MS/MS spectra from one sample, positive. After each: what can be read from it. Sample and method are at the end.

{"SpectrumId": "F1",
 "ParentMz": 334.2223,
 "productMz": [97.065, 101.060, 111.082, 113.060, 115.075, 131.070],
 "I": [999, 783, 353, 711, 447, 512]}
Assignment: Likely formula C16H28O6 ([M+NH4]+, ion C16H32NO6+). Confidence 0.76. The spectrum may be mixed. Eluted at 3.6 min. CE 30.
Fragment ions: m/z 97.065 C6H9O+; m/z 101.060 C5H9O2+; m/z 113.060 C6H9O2+; m/z 115.075 C6H11O2+; m/z 131.070 C6H11O3+

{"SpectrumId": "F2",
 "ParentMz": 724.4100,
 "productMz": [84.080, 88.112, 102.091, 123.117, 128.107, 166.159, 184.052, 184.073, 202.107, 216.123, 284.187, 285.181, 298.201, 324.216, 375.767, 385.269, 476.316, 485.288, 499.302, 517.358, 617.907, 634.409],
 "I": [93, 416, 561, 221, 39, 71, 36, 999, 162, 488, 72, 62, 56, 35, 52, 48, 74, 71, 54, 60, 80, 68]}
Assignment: Fragments with one fitting formula: 166.159 C11H20N+, 123.117 C9H15+, 102.091 C5H12NO+, 88.112 C5H14N+, 84.080 C5H10N+. No formula scored well. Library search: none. The spectrum may be mixed. Eluted at 3.6 min. CE 30.

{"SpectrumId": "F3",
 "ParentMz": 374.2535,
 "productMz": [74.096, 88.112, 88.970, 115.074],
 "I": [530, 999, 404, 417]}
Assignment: Best ion formula, uncertain: C19H36NO6+. This scan alone may not settle the call. Confidence 0.88. The spectrum may be mixed. Eluted at 3.6 min. CE 30.
Fragment ions: m/z 74.096 C4H12N+; m/z 88.112 C5H14N+

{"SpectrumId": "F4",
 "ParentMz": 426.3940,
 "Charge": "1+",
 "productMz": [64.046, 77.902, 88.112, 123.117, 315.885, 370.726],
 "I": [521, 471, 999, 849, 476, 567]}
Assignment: Best ion formula, uncertain: C26H52NO3+. Some main peaks are unassigned, so the spectrum may be mixed. The spectrum may be mixed. Eluted at 3.6 min. CE 30.

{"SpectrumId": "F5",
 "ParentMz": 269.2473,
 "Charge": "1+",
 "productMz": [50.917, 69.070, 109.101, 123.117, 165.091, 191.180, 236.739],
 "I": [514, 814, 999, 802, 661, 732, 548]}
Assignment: Best ion formula, uncertain: C17H33O2+. Confidence 0.84. The spectrum may be mixed. Eluted at 3.6 min. CE 30.
Fragment ions: m/z 69.070 C5H9+; m/z 109.101 C8H13+; m/z 123.117 C9H15+
Candidates for C17H32O2 [M+H]+, with the chance of each: CCC1(O)CCC2C(C)(C)CCCC2(C)C1CCO: 9%; 12Z-Pentadecenyl acetate, CCC=CCCCCCCCCCCCOC(C)=O: 4%; 2,6-dimethyl-9,9-di(propan-2-yloxy)nona-2,6-diene, CC(C)=CCCC(C)=CCC(OC(C)C)OC(C)C: 3%; not listed: 84%

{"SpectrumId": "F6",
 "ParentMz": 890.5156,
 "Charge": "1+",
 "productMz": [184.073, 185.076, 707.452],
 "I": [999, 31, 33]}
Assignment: Best ion formula, uncertain: C46H78NNaO12P+. Another ion of the same compound would help confirm this. Confidence 0.59. Eluted at 3.6 min. CE 30.

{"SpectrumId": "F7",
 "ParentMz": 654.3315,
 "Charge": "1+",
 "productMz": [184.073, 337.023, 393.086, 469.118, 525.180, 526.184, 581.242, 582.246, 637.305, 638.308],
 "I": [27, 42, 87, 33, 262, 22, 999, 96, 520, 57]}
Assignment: [M+NH4]+ of C33H50O8P2; a weak lead is CC(C)(C)c1ccc(OP2(=O)OCC3(CO2)COP(=O)(Oc2ccc(C(C)(C)C)cc2C(C)(C)C)OC3)c(C(C)(C)C)c1 or something close to it. This scan alone may not settle the call. Confidence 0.51. Eluted at 3.6 min. CE 30.
Fragment ions: m/z 337.023 C11H15O8P2+; m/z 393.086 C15H23O8P2+; m/z 525.180 C25H35O8P2+; m/z 581.242 C29H43O8P2+ loss of C4H11N; m/z 637.305 C33H51O8P2+ loss of NH3
Candidates for C33H50O8P2 [M+NH4]+, with the chance of each: CC(C)(C)c1ccc(OP2(=O)OCC3(CO2)COP(=O)(Oc2ccc(C(C)(C)C)cc2C(C)(C)C)OC3)c(C(C)(C)C)c1: 36%; CC(C)(C)c1cccc(C(C)(C)C)c1OP1(=O)OCC2(CO1)COP(=O)(Oc1c(C(C)(C)C)cccc1C(C)(C)C)OC2 (in silico): 5%; not listed: 59%

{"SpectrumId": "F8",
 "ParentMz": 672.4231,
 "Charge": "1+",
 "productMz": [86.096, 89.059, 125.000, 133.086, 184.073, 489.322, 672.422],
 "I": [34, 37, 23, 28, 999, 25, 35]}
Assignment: Likely formula C35H62NO9P ([M+H]+, ion C35H63NO9P+). Confidence 0.85. Eluted at 3.6 min. CE 30.
Fragment ions: m/z 184.073 C5H15NO4P+; m/z 672.422 C35H63NO9P+ (precursor)

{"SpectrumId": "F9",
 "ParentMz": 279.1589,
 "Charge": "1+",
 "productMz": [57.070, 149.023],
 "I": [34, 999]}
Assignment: Likely formula C16H22O4 ([M+H]+, ion C16H23O4+). Likely class: Benzene and substituted derivatives. Confidence 0.73. Eluted at 3.6 min. CE 30.
Fragment ions: m/z 149.023 C8H5O3+
Candidates for C16H22O4 [M+H]+, with the chance of each: Dibutyl phthalate, CCCCOC(=O)c1ccccc1C(=O)OCCCC: 32%; Diisobutyl phthalate, CC(C)COC(=O)c1ccccc1C(=O)OCC(C)C: 4%; not listed: 64%

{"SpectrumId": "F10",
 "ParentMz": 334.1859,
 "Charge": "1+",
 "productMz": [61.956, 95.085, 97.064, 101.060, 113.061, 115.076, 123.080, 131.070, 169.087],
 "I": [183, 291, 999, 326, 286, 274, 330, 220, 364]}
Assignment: Likely formula C15H24O7 ([M+NH4]+, ion C15H28NO7+). This scan alone may not settle the call. Confidence 0.75. Eluted at 3.6 min. CE 30.
Fragment ions: m/z 95.085 C7H11+; m/z 97.064 C6H9O+; m/z 101.060 C5H9O2+; m/z 115.076 C6H11O2+; m/z 123.080 C8H11O+; m/z 131.070 C6H11O3+

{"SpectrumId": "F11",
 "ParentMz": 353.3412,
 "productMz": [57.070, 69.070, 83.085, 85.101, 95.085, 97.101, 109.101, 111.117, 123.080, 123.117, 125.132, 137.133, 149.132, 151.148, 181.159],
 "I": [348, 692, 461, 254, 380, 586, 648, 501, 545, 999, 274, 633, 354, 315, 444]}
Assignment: Likely formula C23H44O2 ([M+H]+, ion C23H45O2+). Confidence 0.84. The spectrum may be mixed. Eluted at 3.6 min. CE 30.
Fragment ions: m/z 57.070 C4H9+; m/z 69.070 C5H9+; m/z 83.085 C6H11+; m/z 85.101 C6H13+; m/z 95.085 C7H11+; m/z 97.101 C7H13+; m/z 109.101 C8H13+; m/z 111.117 C8H15+; m/z 123.080 C8H11O+; m/z 123.117 C9H15+; m/z 125.132 C9H17+; m/z 137.133 C10H17+; m/z 149.132 C11H17+; m/z 151.148 C11H19+; m/z 181.159 C12H21O+

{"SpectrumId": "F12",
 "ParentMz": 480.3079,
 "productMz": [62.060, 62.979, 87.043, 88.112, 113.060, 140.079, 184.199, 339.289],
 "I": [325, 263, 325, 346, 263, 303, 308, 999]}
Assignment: Tentatively the lipid LPE 18:1 (C23H46NO7P, [M+H]+). Confidence 0.70. The spectrum may be mixed. Eluted at 3.6 min. CE 30.
Fragment ions: m/z 62.060 C2H8NO+; m/z 87.043 C4H7O2+; m/z 88.112 C5H14N+; m/z 113.060 C6H9O2+; m/z 339.289 C21H39O3+

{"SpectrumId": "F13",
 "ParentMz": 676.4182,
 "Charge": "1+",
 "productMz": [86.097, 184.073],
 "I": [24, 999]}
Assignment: Likely the lipid PC 26:3;O2 (C34H62NO10P, [M+H]+). Confidence 0.87. Eluted at 3.6 min. CE 30.
Fragment ions: m/z 184.073 C5H15NO4P+

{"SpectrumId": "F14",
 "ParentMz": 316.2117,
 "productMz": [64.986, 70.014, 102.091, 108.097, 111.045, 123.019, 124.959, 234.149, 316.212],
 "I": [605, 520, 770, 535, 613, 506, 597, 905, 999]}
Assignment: Best ion formula, uncertain: C16H30NO5+. Eluted at 3.6 min. CE 30.

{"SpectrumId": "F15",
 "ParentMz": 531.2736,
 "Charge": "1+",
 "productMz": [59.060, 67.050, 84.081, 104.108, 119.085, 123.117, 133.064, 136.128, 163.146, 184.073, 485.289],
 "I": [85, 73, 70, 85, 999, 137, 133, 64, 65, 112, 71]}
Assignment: Fragments with one fitting formula: 133.064 C9H9O+, 119.085 C9H11+, 84.081 C5H10N+, 59.060 C2H7N2+. No formula scored well. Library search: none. The spectrum may be mixed. Eluted at 3.6 min. CE 30.

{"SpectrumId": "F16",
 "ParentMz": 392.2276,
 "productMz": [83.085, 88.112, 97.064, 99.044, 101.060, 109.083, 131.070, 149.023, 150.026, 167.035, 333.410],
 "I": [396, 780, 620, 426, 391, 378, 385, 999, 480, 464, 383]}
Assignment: Best ion formula, uncertain: C18H34NO8+. This scan alone may not settle the call. Confidence 0.78. The spectrum may be mixed. Eluted at 3.6 min. CE 30.
Fragment ions: m/z 83.085 C6H11+; m/z 88.112 C5H14N+; m/z 97.064 C6H9O+; m/z 99.044 C5H7O2+; m/z 101.060 C5H9O2+; m/z 131.070 C6H11O3+; m/z 149.023 C8H5O3+

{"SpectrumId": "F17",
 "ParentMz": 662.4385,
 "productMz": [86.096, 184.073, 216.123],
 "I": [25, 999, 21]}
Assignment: Likely the lipid PS O-28:2 (C34H64NO9P, [M+H]+). Confidence 0.74. The spectrum may be mixed. Eluted at 3.6 min. CE 30.
Fragment ions: m/z 184.073 C5H15NO4P+

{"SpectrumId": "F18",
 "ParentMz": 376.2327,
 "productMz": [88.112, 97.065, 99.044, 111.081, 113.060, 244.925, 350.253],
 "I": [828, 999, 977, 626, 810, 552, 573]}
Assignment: Best ion formula, uncertain: C18H34NO7+. This scan alone may not settle the call. Confidence 0.70. Eluted at 3.7 min. CE 30.
Fragment ions: m/z 88.112 C5H14N+; m/z 97.065 C6H9O+; m/z 99.044 C5H7O2+; m/z 111.081 C7H11O+; m/z 113.060 C6H9O2+

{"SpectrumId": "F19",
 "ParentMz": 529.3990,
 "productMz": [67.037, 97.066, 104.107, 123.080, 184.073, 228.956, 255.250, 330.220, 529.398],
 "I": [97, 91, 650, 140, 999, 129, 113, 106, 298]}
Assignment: Fragments with one fitting formula: 123.080 C8H11O+, 104.107 C5H14NO+. Commonly read as 104.107 (choline), though other structures fit. Formula candidates: C32H53N2O4+ (score 0.11, explains 57%). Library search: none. Eluted at 3.7 min. CE 30.

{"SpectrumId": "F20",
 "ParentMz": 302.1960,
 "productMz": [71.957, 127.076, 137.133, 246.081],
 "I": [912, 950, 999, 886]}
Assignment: Best ion formula, uncertain: C15H28NO5+. This scan alone may not settle the call. Eluted at 3.7 min. CE 30.

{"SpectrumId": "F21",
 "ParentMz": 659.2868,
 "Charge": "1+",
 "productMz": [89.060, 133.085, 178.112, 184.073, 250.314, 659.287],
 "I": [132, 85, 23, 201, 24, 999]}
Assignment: Fragments with one fitting formula: 133.085 C6H13O3+, 89.060 C4H9O2+. Commonly read as 133.085 (polyethylene glycol unit), 89.060 (polyethylene glycol unit), though other structures fit. No formula scored well. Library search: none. The spectrum may be mixed. Eluted at 3.7 min. CE 30.

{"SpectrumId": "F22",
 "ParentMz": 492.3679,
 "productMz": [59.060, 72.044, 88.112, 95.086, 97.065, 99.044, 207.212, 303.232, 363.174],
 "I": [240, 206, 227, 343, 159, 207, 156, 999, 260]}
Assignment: Best ion formula, uncertain: C29H50NO5+. This scan alone may not settle the call. Confidence 0.76. Eluted at 3.7 min. CE 30.
Fragment ions: m/z 72.044 C3H6NO+; m/z 88.112 C5H14N+; m/z 95.086 C7H11+; m/z 97.065 C6H9O+; m/z 99.044 C5H7O2+; m/z 303.232 C20H31O2+

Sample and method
Organism: Caenorhabditis elegans
MS platform: Thermo Orbitrap ID-X Tribrid
Study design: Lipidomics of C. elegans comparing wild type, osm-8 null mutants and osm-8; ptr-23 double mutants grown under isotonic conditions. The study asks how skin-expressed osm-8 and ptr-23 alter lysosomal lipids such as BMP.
Sample: material: whole worms (day 1 adults); genotype: osm-8(dr170) mutant; time: day 1 adult; method: positive mode lipidomics, C18; medium: NGM plates with OP50, 51 mM NaCl
Data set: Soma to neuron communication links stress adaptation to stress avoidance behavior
